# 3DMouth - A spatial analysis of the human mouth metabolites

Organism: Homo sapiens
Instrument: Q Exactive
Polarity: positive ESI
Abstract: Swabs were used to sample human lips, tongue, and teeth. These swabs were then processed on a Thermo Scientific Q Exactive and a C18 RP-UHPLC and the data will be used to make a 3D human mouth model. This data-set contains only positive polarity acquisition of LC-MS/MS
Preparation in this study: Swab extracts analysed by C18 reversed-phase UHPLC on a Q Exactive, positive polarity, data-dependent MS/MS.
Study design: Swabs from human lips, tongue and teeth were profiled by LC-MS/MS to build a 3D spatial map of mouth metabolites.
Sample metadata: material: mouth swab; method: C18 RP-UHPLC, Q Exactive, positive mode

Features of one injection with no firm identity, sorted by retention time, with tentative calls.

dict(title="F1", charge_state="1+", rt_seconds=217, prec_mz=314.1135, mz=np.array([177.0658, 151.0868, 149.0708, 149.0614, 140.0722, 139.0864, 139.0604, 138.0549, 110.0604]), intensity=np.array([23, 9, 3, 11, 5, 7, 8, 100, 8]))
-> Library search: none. Formula candidates: C16H16N3O4+ 0.88. The first would be C16H15N3O4 as [M+H]+. Assuming C16H16N3O4+: assigned ions: 177.0658 C9H9N2O2+, 151.0868 C8H11N2O+, 149.0614 C9H9O2+, 140.0722 C7H10NO2+, 139.0864 C7H11N2O+, 138.0549 C7H8NO2+, 110.0604 C6H8NO+.

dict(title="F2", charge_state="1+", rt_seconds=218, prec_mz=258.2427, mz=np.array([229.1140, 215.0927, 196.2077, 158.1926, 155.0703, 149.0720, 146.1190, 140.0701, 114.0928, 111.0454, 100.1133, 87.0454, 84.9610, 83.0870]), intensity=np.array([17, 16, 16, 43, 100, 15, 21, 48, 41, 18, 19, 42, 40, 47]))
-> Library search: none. No formula scored well. By mass alone: 146.1190 C7H16NO2+, 114.0928 C6H12NO+, 100.1133 C6H14N+, 87.0454 C4H7O2+, 83.0870 C6H11+.

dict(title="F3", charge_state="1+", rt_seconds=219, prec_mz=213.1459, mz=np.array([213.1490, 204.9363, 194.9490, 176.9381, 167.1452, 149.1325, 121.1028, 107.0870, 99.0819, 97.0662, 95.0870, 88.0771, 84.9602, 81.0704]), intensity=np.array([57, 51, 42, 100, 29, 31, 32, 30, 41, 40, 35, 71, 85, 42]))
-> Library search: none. No formula scored well.

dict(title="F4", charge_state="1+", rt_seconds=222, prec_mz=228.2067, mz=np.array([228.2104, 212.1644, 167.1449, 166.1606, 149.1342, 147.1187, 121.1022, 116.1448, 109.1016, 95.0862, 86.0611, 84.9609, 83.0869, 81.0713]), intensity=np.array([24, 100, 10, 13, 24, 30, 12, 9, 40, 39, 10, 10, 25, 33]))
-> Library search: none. No formula scored well. By mass alone: 166.1606 C11H20N+, 116.1448 C7H18N+, 109.1016 C8H13+, 95.0862 C7H11+, 86.0611 C4H8NO+, 83.0869 C6H11+, 81.0713 C6H9+.

dict(title="F5", charge_state="1+", rt_seconds=224, prec_mz=244.2269, mz=np.array([244.2268, 227.2001, 199.2249, 198.2215, 158.1174, 135.1166, 128.1434, 121.1015, 114.1279, 114.0915, 109.1013, 95.0860, 83.0860, 81.0705]), intensity=np.array([100, 4, 14, 82, 8, 2, 18, 2, 11, 34, 3, 4, 8, 2]), label=["C14H30NO2+ (precursor)", "C14H27O2+ (NH3 lost)", "", "C13H28N+ (CH2O2 lost)", "C8H16NO2+ (C6H14 lost)", "", "C8H18N+ (C6H12O2 lost)", "", "C7H16N+ (C7H14O2 lost)", "C6H12NO+ (C8H18O lost)", "", "C7H11+ (C7H19NO2 lost)", "C6H11+ (C8H19NO2 lost)", ""])
-> Likely formula C14H29NO2 ([M+H]+, ion C14H30NO2+). Likely class: Carboxylic acids and derivatives. This scan alone may not settle the call.

dict(title="F6", charge_state="1+", rt_seconds=224, prec_mz=399.1772, mz=np.array([399.1765, 298.1439, 253.0507, 237.0320, 150.0809, 147.0665, 140.0696, 129.0561, 125.9110, 123.0565, 122.0855, 111.0453, 101.0611, 85.1022]), intensity=np.array([100, 48, 6, 6, 26, 18, 7, 32, 6, 12, 23, 9, 25, 9]), label=["C21H28NaO6+ (precursor)", "", "", "", "", "C6H11O4+", "", "C6H9O3+", "", "", "", "C6H7O2+", "C5H9O2+", "C6H13+"])
-> [M+Na]+ of C21H28O6, probably Bisphenol A bis(2,3-dihydroxypropyl) ether, CC(C)(c1ccc(OCC(O)CO)cc1)c1ccc(OCC(O)CO)cc1. This ion alone may not settle the call.

dict(title="F7", charge_state="1+", rt_seconds=225, prec_mz=274.2375, mz=np.array([274.2372, 256.2265, 229.2353, 228.2319, 211.2248, 210.2214, 168.1745, 128.1434, 109.1014, 88.0761]), intensity=np.array([86, 7, 5, 28, 19, 100, 2, 6, 2, 4]), label=["C15H32NO3+ (precursor)", "C15H30NO2+ (H2O lost)", "", "C14H30NO+ (CH2O2 lost)", "", "C14H28N+ (CH2O2 + H2O lost)", "", "C8H18N+ (C7H14O3 lost)", "", ""])
-> Likely formula C15H31NO3 ([M+H]+, ion C15H32NO3+). This scan alone may not settle the call.

dict(title="F8", charge_state="1+", rt_seconds=225, prec_mz=279.1586, mz=np.array([279.1592, 242.2132, 237.0892, 219.0798, 219.0588, 217.1089, 193.0987, 175.0520, 173.0811, 155.0724, 150.0279, 149.0233, 107.0719, 89.0609]), intensity=np.array([6, 7, 11, 30, 10, 8, 6, 5, 22, 15, 6, 100, 7, 7]), label=["C16H23O4+ (precursor)", "", "", "", "", "", "", "", "C8H13O4+ (C8H10 lost)", "", "", "C8H5O3+ (C8H18O lost)", "C4H11O3+ (C12H12O lost)", ""])
-> Likely formula C16H22O4 ([M+H]+, ion C16H23O4+). Likely class: Benzene and substituted derivatives.
Chance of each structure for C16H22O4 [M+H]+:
- Dibutyl phthalate, CCCCOC(=O)c1ccccc1C(=O)OCCCC: 16%
- Diisobutyl phthalate, CC(C)COC(=O)c1ccccc1C(=O)OCC(C)C: 3%
- something else: 81%

dict(title="F9", charge_state="1+", rt_seconds=226, prec_mz=336.0955, mz=np.array([336.0952, 203.2174, 200.0539, 199.0478, 173.0706, 161.0695, 94.0910, 87.0451]), intensity=np.array([100, 1, 3, 22, 4, 1, 1, 1]), label=["C16H15N3NaO4+ (precursor)", "", "", "C9H8N2NaO2+ (C7H7NO2 lost)", "", "", "", ""])
-> Likely formula C16H15N3O4 ([M+Na]+, ion C16H15N3NaO4+). This scan alone may not settle the call.

dict(title="F10", charge_state="1+", rt_seconds=227, prec_mz=267.1933, mz=np.array([267.1970, 251.2026, 223.1698, 223.1340, 221.1537, 199.1342, 142.0961, 136.0630, 133.1036, 97.0657, 95.0862, 87.0449, 84.9610, 81.0711]), intensity=np.array([100, 5, 15, 5, 4, 5, 3, 6, 3, 6, 9, 4, 3, 3]), label=["C16H27O3+ (precursor)", "", "C14H23O2+ (C2H4O lost)", "C13H19O3+ (C3H8 lost)", "C14H21O2+ (C2H6O lost)", "C11H19O3+ (C5H8 lost)", "", "", "", "C6H9O+ (C10H18O2 lost)", "C7H11+ (C9H16O3 lost)", "C4H7O2+ (C12H20O lost)", "", "C6H9+ (C10H18O3 lost)"])
-> Best ion formula, uncertain: C16H27O3+. The call may need more than this one scan.

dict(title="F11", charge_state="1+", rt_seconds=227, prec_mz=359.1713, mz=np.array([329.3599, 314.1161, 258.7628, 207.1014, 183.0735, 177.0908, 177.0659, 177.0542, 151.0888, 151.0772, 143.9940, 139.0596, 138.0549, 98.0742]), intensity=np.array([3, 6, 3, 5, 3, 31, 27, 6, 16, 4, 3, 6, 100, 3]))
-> Best ion formula, uncertain: C17H27O8+. This scan alone may not settle the call. Much of the strong signal is not assigned to this ion.

dict(title="F12", charge_state="1+", rt_seconds=230, prec_mz=330.3001, mz=np.array([330.2999, 285.3005, 284.2943, 266.2859, 230.2148, 206.8000, 184.2085, 177.0674, 172.1356, 149.0612, 145.9910, 138.0550, 84.9605, 83.0868]), intensity=np.array([100, 2, 30, 1, 1, 1, 6, 3, 2, 2, 1, 19, 2, 5]), label=["C19H40NO3+ (precursor)", "", "C18H38NO+ (CH2O2 lost)", "C18H36N+ (CH2O2 + H2O lost)", "", "", "", "", "", "", "", "", "", "C6H11+"])
-> Tentatively 2-(hexadecylamino)-3-hydroxypropanoic acid, CCCCCCCCCCCCCCCCNC(CO)C(=O)O or a related isomer (C19H39NO3, [M+H]+).

dict(title="F13", charge_state="1+", rt_seconds=230, prec_mz=230.2116, mz=np.array([230.2149, 213.2441, 212.2406, 210.9242, 192.9134, 142.1602, 128.1436, 119.0911, 118.0864, 113.0974, 95.0868, 86.0613, 84.9612, 81.0709]), intensity=np.array([43, 7, 23, 6, 8, 3, 11, 7, 100, 3, 6, 3, 10, 4]), label=["C13H28NO2+ (precursor)", "", "", "", "", "", "C8H18N+ (C5H10O2 lost)", "", "C5H12NO2+ (C8H16 lost)", "", "C7H11+ (C6H17NO2 lost)", "", "", "C6H9+ (C7H19NO2 lost)"])
-> Likely formula C13H27NO2 ([M+H]+, ion C13H28NO2+).
Chance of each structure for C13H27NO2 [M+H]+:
- CCCCCC(CC)NC(C(=O)O)C(C)C: 35%
- CCCCCC(CC)NC(CCC)C(=O)O (in silico): 4%
- 3-methyl-2-(octan-2-ylamino)butanoic acid, CCCCCCC(C)NC(C(=O)O)C(C)C: 4%
- something else: 57%

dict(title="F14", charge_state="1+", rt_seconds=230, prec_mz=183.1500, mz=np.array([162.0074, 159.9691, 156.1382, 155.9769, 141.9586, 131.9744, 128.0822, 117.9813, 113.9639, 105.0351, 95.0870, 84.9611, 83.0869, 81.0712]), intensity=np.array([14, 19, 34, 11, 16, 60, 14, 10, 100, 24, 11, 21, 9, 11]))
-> Best ion formula, uncertain: C10H19N2O+. The call may need more than this one scan. Much of the strong signal is not assigned to this ion.

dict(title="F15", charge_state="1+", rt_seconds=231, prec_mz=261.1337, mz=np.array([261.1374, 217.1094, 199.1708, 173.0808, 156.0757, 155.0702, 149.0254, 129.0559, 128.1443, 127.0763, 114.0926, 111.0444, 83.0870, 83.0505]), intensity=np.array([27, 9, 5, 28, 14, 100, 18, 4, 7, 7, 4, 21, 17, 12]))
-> Probably not a sample metabolite as such: magnesium adduct ion, MgC12H19N3O2+.

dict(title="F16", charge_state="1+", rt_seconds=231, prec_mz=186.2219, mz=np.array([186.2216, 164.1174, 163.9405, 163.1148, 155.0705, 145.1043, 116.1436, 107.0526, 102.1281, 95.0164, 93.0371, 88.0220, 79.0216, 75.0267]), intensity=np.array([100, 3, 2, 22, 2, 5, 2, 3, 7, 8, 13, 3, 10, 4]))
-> Best ion formula, uncertain: C12H28N+. May be an in-source fragment.

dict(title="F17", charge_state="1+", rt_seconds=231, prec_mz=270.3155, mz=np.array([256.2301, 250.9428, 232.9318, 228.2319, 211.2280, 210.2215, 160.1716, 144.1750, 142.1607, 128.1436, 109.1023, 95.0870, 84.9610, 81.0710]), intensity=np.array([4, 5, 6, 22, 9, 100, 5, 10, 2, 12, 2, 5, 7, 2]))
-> Best ion formula, uncertain: C18H40N+. Much of the strong signal is not assigned to this ion.

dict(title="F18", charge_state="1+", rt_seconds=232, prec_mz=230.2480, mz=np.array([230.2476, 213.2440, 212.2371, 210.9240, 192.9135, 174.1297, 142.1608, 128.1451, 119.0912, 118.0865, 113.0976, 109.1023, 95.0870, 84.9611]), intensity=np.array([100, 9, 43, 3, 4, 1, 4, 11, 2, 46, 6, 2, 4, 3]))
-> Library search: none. No formula scored well. Mass differences fit H2O to 212.2371. By mass alone: 142.1608 C9H20N+, 128.1451 C8H18N+.

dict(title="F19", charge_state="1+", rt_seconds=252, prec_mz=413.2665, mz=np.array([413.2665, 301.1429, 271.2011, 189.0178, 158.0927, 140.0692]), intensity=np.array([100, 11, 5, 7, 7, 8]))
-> Tentatively Diisooctyl phthalate, CC(C)CCCCCOC(=O)c1ccccc1C(=O)OCCCCCC(C)C or a related isomer (C24H38O4, [M+Na]+).

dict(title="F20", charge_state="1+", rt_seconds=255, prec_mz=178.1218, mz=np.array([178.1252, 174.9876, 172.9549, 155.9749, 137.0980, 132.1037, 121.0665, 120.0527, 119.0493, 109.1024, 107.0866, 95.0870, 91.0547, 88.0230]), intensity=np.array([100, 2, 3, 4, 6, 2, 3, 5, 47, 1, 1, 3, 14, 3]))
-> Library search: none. Formula candidates: C11H16NO+ 0.51. The first would be C11H15NO as [M+H]+. Assuming C11H16NO+: peaks explained: 137.0980 C9H13O+, 121.0665 C8H9O+, 119.0493 C8H7O+, 95.0870 C7H11+, 91.0547 C7H7+. Mass differences fit C3H9N to 119.0493.

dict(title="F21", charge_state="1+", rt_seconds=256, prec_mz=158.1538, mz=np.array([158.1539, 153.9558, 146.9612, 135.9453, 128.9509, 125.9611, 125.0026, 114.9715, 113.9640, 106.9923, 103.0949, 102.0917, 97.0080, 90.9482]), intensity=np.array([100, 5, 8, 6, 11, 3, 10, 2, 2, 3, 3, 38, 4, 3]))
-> Best ion formula, uncertain: C9H20NO+.

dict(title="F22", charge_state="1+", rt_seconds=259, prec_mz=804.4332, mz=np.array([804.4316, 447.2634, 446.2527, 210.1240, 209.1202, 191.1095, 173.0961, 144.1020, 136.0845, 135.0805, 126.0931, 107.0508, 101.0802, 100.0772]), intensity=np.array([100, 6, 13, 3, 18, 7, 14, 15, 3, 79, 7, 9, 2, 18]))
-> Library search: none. No formula scored well. By mass alone: 126.0931 C7H12NO+, 107.0508 C7H7O+, 100.0772 C5H10NO+.

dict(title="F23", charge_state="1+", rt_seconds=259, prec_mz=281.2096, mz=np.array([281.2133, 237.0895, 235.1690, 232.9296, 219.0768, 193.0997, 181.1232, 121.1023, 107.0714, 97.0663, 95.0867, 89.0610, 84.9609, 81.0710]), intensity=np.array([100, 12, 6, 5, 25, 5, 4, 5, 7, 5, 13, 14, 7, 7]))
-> Best ion formula, uncertain: C17H29O3+. This scan alone may not settle the call.

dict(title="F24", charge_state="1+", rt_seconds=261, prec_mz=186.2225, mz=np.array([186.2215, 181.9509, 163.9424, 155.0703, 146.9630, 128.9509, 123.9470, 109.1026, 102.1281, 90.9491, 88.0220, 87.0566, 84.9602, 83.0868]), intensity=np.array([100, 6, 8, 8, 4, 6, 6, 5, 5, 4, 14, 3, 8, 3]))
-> The ion is C12H28N+. May be an in-source fragment.

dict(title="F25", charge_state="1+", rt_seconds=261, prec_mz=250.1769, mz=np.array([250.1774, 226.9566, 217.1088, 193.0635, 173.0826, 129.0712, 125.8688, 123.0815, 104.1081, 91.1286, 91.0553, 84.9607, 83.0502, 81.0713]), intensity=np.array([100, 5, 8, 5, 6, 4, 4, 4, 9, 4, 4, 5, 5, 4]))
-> The ion is C13H25NNaO2+. This ion alone may not settle the call.

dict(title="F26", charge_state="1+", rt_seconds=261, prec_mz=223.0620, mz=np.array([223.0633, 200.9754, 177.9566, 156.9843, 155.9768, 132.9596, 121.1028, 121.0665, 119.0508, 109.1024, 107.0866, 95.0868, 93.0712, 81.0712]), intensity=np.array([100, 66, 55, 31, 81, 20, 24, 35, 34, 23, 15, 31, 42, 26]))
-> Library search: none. No formula scored well. By mass alone: 121.0665 C8H9O+, 93.0712 C7H9+, 81.0712 C6H9+.

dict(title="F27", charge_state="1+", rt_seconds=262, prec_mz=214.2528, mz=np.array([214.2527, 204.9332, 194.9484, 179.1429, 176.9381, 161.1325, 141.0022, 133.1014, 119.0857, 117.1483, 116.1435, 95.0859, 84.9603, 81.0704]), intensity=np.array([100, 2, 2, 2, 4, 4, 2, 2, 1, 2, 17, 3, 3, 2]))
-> Best ion formula, uncertain: C14H32N+. This scan alone may not settle the call.

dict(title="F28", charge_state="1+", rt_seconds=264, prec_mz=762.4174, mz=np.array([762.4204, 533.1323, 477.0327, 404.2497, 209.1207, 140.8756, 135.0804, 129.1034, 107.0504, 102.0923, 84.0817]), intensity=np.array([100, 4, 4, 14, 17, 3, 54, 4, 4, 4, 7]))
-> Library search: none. No formula scored well. By mass alone: 107.0504 C7H7O+, 84.0817 C5H10N+.

dict(title="F29", charge_state="1+", rt_seconds=264, prec_mz=330.3001, mz=np.array([330.2999, 285.3031, 284.2946, 203.1098, 198.2239, 187.2260, 186.2215, 149.0616, 128.1448, 100.0852, 99.0809, 81.0710]), intensity=np.array([100, 2, 6, 2, 1, 1, 10, 1, 1, 2, 22, 1]), label=["C19H40NO3+ (precursor)", "", "C18H38NO+ (CH2O2 lost)", "", "C13H28N+ (C6H12O3 lost)", "", "C12H28N+ (C7H12O3 lost)", "", "", "", "C6H11O+", ""])
-> The ion is C19H40NO3+. This scan alone may not settle the call.
